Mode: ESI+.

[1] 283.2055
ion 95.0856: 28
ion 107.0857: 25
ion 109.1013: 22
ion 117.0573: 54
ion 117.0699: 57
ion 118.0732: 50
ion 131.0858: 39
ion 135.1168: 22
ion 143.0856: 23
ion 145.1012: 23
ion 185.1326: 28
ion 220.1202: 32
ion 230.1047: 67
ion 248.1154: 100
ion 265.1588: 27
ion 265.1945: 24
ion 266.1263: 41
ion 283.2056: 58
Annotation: Tentative composition C20H27O+. (p = 0.85). Retention 5.0 min.
Assigned peaks: 95.0856 C7H11+; 107.0857 C8H11+; 109.1013 C8H13+; 117.0699 C9H9+; 131.0858 C10H11+; 135.1168 C10H15+; 143.0856 C11H11+; 145.1012 C11H13+; 185.1326 C14H17+ loss of C6H10O; 265.1945 C20H25+ loss of H2O; 283.2056 C20H27O+ precursor
Possible structures for C20H26O [M+H]+ (probability): 3,4-didehydroretinal, CC(C=CC=C(C)C=CC1=C(C)C=CCC1(C)C)=CC=O (0.12); C=C1CC2C3CC=C4C=CCCC4(C)C3CCC2(C)C1=O (0.07); other (0.81)

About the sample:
Organism: Marinobacter
MS platform: Q Exactive
Preparation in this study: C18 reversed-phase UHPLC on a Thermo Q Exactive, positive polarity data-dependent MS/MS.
Sample metadata: treatment: iron 3 mM
Project: Bacterial inhibitory zone exp 20190118
Accession: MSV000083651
